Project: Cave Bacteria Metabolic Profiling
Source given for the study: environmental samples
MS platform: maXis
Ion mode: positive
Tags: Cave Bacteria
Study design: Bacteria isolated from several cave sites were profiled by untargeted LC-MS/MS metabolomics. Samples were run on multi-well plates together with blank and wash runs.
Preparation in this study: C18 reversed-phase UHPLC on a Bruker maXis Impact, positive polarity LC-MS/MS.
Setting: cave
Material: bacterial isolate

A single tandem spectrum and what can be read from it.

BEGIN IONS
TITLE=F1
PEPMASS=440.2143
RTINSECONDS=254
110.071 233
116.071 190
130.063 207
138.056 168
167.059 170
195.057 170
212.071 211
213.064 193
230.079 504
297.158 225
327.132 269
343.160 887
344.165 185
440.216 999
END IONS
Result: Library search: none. No formula scored well. Small ions: 116.071 C5H10NO2+.
